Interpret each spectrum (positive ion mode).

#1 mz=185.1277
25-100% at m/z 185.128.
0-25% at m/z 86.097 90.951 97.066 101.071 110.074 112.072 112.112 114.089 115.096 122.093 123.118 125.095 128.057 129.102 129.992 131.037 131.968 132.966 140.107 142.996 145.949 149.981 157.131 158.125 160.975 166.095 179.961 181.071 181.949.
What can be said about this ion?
C9H17N2O2+; most likely C9H16N2O2 as [M+H]+. No structure assigned. Eluted at 123 s.

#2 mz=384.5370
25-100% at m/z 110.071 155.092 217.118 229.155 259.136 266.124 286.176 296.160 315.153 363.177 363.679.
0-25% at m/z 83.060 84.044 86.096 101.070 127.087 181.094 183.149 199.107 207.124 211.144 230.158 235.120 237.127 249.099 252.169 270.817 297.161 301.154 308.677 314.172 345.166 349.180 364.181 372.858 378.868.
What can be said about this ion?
Small ions: 101.070 C4H9N2O+, 86.096 C5H12N+, 84.044 C4H6NO+, 83.060 C4H7N2+. Often a marker: 86.096 (leucine or isoleucine immonium), 84.044 (glutamate or glutamine fragment); isomers are possible. No confident formula. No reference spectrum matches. Eluted at 123 s.

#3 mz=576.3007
25-100% at m/z 110.070 [C5H8N3+] 266.126 [C16H16N3O+] 314.170 [C14H24N3O5+] 419.720 576.299 [C28H42N5O8+ precursor].
0-25% at m/z 101.071 [C4H9N2O+] 120.080 [C8H10N+] 155.092 [C6H11N4O+] 176.083 183.151 207.124 213.121 217.119 [C9H17N2O4+] 221.102 226.117 [C10H16N3O3+] 229.157 235.119 237.126 245.126 248.116 249.099 259.137 267.131 315.175 331.162 332.164 345.171 350.142 363.179 [C20H27O6+] 405.722 420.221 [C20H30N5O5+ loss of C8H12O3] 420.729 428.214 429.214 468.246 468.750.
What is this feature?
C28H42N5O8+; most likely C28H41N5O8 as [M+H]+. No structure assigned. A better scan would help confirm this. Eluted at 124 s.

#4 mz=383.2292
25-100% at m/z 110.071 [C5H8N3+] 155.092 [C6H11N4O+] 217.118 [C9H17N2O4+ loss of C9H14N2O] 229.154 [C11H21N2O3+ loss of C7H10N2O2] 266.125 [C13H18N2O4+•] 315.151 363.177 383.230 [C18H31N4O5+ precursor].
0-25% at m/z 84.044 [C4H6NO+] 86.096 [C5H12N+] 101.071 [C4H9N2O+] 111.072 127.087 [C6H11N2O+] 130.048 162.103 [C9H12N3+] 166.060 [C7H8N3O2+] 181.097 [C9H13N2O2+] 183.148 [C10H19N2O+] 191.084 [C15H11+ loss of C3H20N4O5] 199.107 [C9H15N2O3+ loss of C9H16N2O2] 207.124 [C10H15N4O+ loss of C8H16O4] 211.143 [C11H19N2O2+ loss of C7H12N2O3] 221.101 [C10H13N4O2+ loss of C8H18O3] 235.119 237.124 [C12H17N2O3+ loss of C6H14N2O2] 249.098 [C13H15NO4+•] 259.135 267.126 270.817 271.154 286.176 [C13H24N3O4+ loss of C5H7NO] 296.161 300.146 314.169 [C14H24N3O5+ loss of C4H7N] 363.678 364.178.
Which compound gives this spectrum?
C18H31N4O5+; most likely C18H30N4O5 as [M+H]+. No structure assigned. Class: Polypeptides. A better scan would help confirm this. Eluted at 124 s.
Candidates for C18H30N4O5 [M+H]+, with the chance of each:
CC(C)CC(NC(=O)C1CCCN1C(=O)CNC(=O)C1CCCN1)C(=O)O (in silico) (0.07)
CCC(C)C(NC(=O)C1CCCN1C(=O)CNC(=O)C1CCCN1)C(=O)O (in silico) (0.07)
other (0.86)

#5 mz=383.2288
25-100% at m/z 84.044 [C4H6NO+] 101.070 [C4H9N2O+] 110.071 [C5H8N3+] 155.092 [C6H11N4O+] 217.118 [C9H17N2O4+ loss of C9H14N2O] 266.123 315.152 363.178 363.679.
0-25% at m/z 86.097 [C5H12N+] 102.055 [C4H8NO2+] 111.075 138.064 156.097 181.094 183.149 [C10H19N2O+] 199.107 [C9H15N2O3+ loss of C9H16N2O2] 207.124 [C10H15N4O+ loss of C8H16O4] 211.144 [C11H19N2O2+ loss of C7H12N2O3] 213.121 229.154 [C11H21N2O3+ loss of C7H10N2O2] 235.118 [C11H15N4O2+ loss of C7H16O3] 237.125 248.112 249.099 [C13H15NO4+•] 259.135 267.126 286.177 296.159 [C14H22N3O4+ loss of C4H9NO] 300.145 301.154 [C17H21N2O3+ loss of CH10N2O2] 308.675 314.174 349.183 364.181 383.228 [C18H31N4O5+ precursor].
Identity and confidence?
C18H31N4O5+; most likely C18H30N4O5 as [M+H]+. No structure assigned. Class: Polypeptides. A better scan would help confirm this. Eluted at 126 s.
Candidates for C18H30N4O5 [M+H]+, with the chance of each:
CC(C)CC(NC(=O)C1CCCN1C(=O)CNC(=O)C1CCCN1)C(=O)O (in silico) (0.07)
CCC(C)C(NC(=O)C1CCCN1C(=O)CNC(=O)C1CCCN1)C(=O)O (in silico) (0.07)
other (0.86)

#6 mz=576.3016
25-100% at m/z 217.118 [C9H17N2O4+] 314.171 [C14H24N3O5+] 419.720 576.301 [C28H42N5O8+ precursor].
0-25% at m/z 84.044 [C4H6NO+] 101.071 [C4H9N2O+] 110.071 [C5H8N3+] 120.080 [C8H10N+] 126.055 138.064 155.092 [C6H11N4O+] 166.061 181.097 207.125 213.123 218.120 226.119 235.120 245.128 [C14H17N2O2+] 249.098 259.136 266.125 300.145 315.171 331.160 [C13H23N4O6+] 345.164 363.178 [C20H27O6+] 405.721 420.222 [C20H30N5O5+ loss of C8H12O3] 428.217 [C23H30N3O5+ loss of C5H12N2O3] 468.246 468.748 472.241 500.231 524.308 573.314.
Best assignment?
Ion formula probably C28H42N5O8+. A better scan would help confirm this. Eluted at 127 s.

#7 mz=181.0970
25-100% at m/z 181.096 [C9H13N2O2+ precursor].
0-25% at m/z 84.044 [C4H6NO+ loss of C5H7NO] 97.077 98.062 113.963 114.053 [C5H8NO2+ loss of C4H5N] 125.071 [C6H9N2O+ loss of C3H4O] 126.067 153.057 153.101 [C8H13N2O+ loss of CO].
What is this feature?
The ion is C9H13N2O2+. A better scan would help confirm this. Eluted at 127 s.

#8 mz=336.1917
25-100% at m/z 86.096 [C5H12N+] 120.081 [C8H10N+] 223.108 [C11H15N2O3+ loss of C6H11NO] 233.165 [C14H21N2O+ loss of C3H5NO3].
0-25% at m/z 84.080 [C5H10N+] 87.098 98.096 101.068 104.052 110.072 [C5H8N3+] 111.082 121.083 129.102 [C6H13N2O+] 130.065 130.085 136.077 147.091 147.113 [C6H15N2O2+ loss of C11H11NO2] 187.111 [C13H15O+ loss of C4H11N3O3] 214.153 217.132 224.113 227.130 234.167 240.131 242.113 244.165 [C11H22N3O3+ loss of C6H4O] 245.133 245.189 249.135 261.159 [C15H21N2O2+ loss of C2H5NO2] 262.161 280.105 291.072 336.190 [C17H26N3O4+ precursor].
Annotation?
Tentatively Leu-Phe-Gly, CC(C)CC(N)C(=O)NC(Cc1ccccc1)C(=O)NCC(=O)O or a related isomer (C17H25N3O4, [M+H]+). Class: Polypeptides. Eluted at 128 s.
Candidates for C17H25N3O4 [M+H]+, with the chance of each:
Leu-Phe-Gly, CC(C)CC(N)C(=O)NC(Cc1ccccc1)C(=O)NCC(=O)O (0.38)
Ile-Phe-Gly, CCC(C)C(N)C(=O)NC(Cc1ccccc1)C(=O)NCC(=O)O (0.07)
other (0.55)

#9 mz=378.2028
25-100% at m/z 136.075 [C8H10NO+] 215.138 [C10H19N2O3+ loss of C9H9NO2] 378.202 [C19H28N3O5+ precursor].
0-25% at m/z 91.052 119.051 137.077 147.044 216.141 233.127 [C13H17N2O2+ loss of C6H11NO3] 261.124 [C14H17N2O3+ loss of C5H11NO2] 262.129 361.176.
What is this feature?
Likely Tyr-Pro-Val, CC(C)C(NC(=O)C1CCCN1C(=O)C(N)Cc1ccc(O)cc1)C(=O)O or a close isomer (C19H27N3O5, [M+H]+). Class: Carboxylic acids and derivatives. Eluted at 129 s.
Candidates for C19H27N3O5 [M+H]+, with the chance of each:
Tyr-Pro-Val, CC(C)C(NC(=O)C1CCCN1C(=O)C(N)Cc1ccc(O)cc1)C(=O)O (0.73)
other (0.27)

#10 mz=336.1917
25-100% at m/z 84.080 [C5H10N+] 86.096 [C5H12N+] 110.071 [C5H8N3+] 120.080 [C8H10N+] 129.102 [C6H13N2O+] 223.107 [C11H15N2O3+ loss of C6H11NO] 233.164 [C14H21N2O+ loss of C3H5NO3] 244.165 [C11H22N3O3+ loss of C6H4O].
0-25% at m/z 83.059 84.044 [C4H6NO+] 101.106 [C5H13N2+] 104.053 111.074 121.084 130.085 [C6H12NO2+] 139.123 [C8H15N2+ loss of C9H11NO4] 147.112 [C6H15N2O2+ loss of C11H11NO2] 155.092 181.136 184.107 [C8H14N3O2+ loss of C9H12O2] 203.122 209.129 [C11H17N2O2+ loss of C6H9NO2] 217.131 [C13H17N2O+ loss of C4H9NO3] 224.111 226.130 [C11H18N2O3+•] 231.124 234.169 240.125 [C15H16N2O+•] 245.135 245.170 261.159 [C15H21N2O2+ loss of C2H5NO2] 266.159 274.154 [C15H20N3O2+ loss of C2H6O2] 298.156 312.154 320.166.
Annotation?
Tentatively Leu-Phe-Gly, CC(C)CC(N)C(=O)NC(Cc1ccccc1)C(=O)NCC(=O)O or a related isomer (C17H25N3O4, [M+H]+). Class: Polypeptides. A better scan would help confirm this. Eluted at 129 s.
Candidates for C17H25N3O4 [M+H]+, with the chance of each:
Leu-Phe-Gly, CC(C)CC(N)C(=O)NC(Cc1ccccc1)C(=O)NCC(=O)O (0.34)
Ile-Phe-Gly, CCC(C)C(N)C(=O)NC(Cc1ccccc1)C(=O)NCC(=O)O (0.06)
other (0.60)

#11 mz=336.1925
25-100% at m/z 84.081 [C5H10N+] 110.071 [C5H8N3+] 129.101 [C6H13N2O+] 147.112 [C6H15N2O2+ loss of C11H11NO2] 244.166 [C11H22N3O3+ loss of C6H4O].
0-25% at m/z 83.060 [C4H7N2+] 84.044 [C4H6NO+] 86.097 [C5H12N+] 93.045 [C5H5N2+] 104.052 111.074 115.087 [C5H11N2O+] 116.070 [C5H10NO2+] 120.080 [C8H10N+] 130.086 [C6H12NO2+] 155.093 184.109 198.102 217.134 [C13H17N2O+ loss of C4H9NO3] 223.108 [C11H15N2O3+ loss of C6H11NO] 226.128 226.154 [C11H20N3O2+ loss of C6H6O2] 231.123 240.126 [C15H16N2O+•] 245.131 245.168 248.148 249.133 250.127 266.161 [C14H22N2O3+•] 274.152 [C15H20N3O2+ loss of C2H6O2] 298.155 312.152 313.187 320.165.
Identity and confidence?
Tentatively Leu-Phe-Gly, CC(C)CC(N)C(=O)NC(Cc1ccccc1)C(=O)NCC(=O)O or a related isomer (C17H25N3O4, [M+H]+). Class: Polypeptides. A better scan would help confirm this. Eluted at 130 s.
Candidates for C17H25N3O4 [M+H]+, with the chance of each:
Leu-Phe-Gly, CC(C)CC(N)C(=O)NC(Cc1ccccc1)C(=O)NCC(=O)O (0.34)
Ile-Phe-Gly, CCC(C)C(N)C(=O)NC(Cc1ccccc1)C(=O)NCC(=O)O (0.06)
other (0.60)

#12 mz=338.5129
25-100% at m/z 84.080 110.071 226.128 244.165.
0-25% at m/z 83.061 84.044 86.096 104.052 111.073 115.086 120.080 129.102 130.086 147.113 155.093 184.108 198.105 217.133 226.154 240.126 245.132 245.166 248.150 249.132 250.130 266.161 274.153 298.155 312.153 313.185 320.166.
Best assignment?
Small ions: 120.080 C8H10N+, 115.086 C5H11N2O+, 84.080 C5H10N+. Often a marker: 84.080 (lysine or pipecolate immonium); isomers are possible. No confident formula. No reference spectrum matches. Eluted at 131 s.

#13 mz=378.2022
25-100% at m/z 136.075 [C8H10NO+] 215.139 [C10H19N2O3+ loss of C9H9NO2] 378.203 [C19H28N3O5+ precursor].
0-25% at m/z 91.054 119.049 137.078 216.143 233.129 [C13H17N2O2+ loss of C6H11NO3] 234.130 261.124 [C14H17N2O3+ loss of C5H11NO2] 262.124.
Which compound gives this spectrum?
Likely Tyr-Pro-Val, CC(C)C(NC(=O)C1CCCN1C(=O)C(N)Cc1ccc(O)cc1)C(=O)O or a close isomer (C19H27N3O5, [M+H]+). Class: Carboxylic acids and derivatives. Eluted at 131 s.
Candidates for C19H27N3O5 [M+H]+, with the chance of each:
Tyr-Pro-Val, CC(C)C(NC(=O)C1CCCN1C(=O)C(N)Cc1ccc(O)cc1)C(=O)O (0.73)
other (0.27)

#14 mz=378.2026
25-100% at m/z 136.076 [C8H10NO+] 215.139 [C10H19N2O3+ loss of C9H9NO2] 378.201 [C19H28N3O5+ precursor].
0-25% at m/z 84.044 84.081 86.096 91.053 [C7H7+] 110.070 119.049 [C8H7O+] 120.080 137.079 147.043 195.076 216.143 233.128 [C13H17N2O2+ loss of C6H11NO3] 244.164 261.123 [C14H17N2O3+ loss of C5H11NO2] 361.179.
What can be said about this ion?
Likely Tyr-Pro-Val, CC(C)C(NC(=O)C1CCCN1C(=O)C(N)Cc1ccc(O)cc1)C(=O)O or a close isomer (C19H27N3O5, [M+H]+). Eluted at 131 s.
Candidates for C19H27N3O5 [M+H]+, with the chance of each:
Tyr-Pro-Val, CC(C)C(NC(=O)C1CCCN1C(=O)C(N)Cc1ccc(O)cc1)C(=O)O (0.72)
other (0.28)

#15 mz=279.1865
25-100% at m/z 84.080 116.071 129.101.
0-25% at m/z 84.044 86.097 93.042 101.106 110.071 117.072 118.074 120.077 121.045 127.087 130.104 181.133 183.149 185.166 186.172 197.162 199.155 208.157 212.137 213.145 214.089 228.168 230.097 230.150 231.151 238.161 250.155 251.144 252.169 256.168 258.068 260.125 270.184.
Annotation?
Ion formula probably C19H23N2+. A better scan would help confirm this. Some main peaks are unassigned, so the spectrum may be mixed. Eluted at 132 s.

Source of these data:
Source given for the study: Homo sapiens
MS platform: maXis
Setting: anaerobic
Strain: Lactobacillus gasseri EX336960VC15
Method: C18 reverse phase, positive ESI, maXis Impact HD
Material: culture supernatant
Medium: tryptic soy broth
Extract: SPE, 100% methanol elution
Project: HMP cultures full set
Accession: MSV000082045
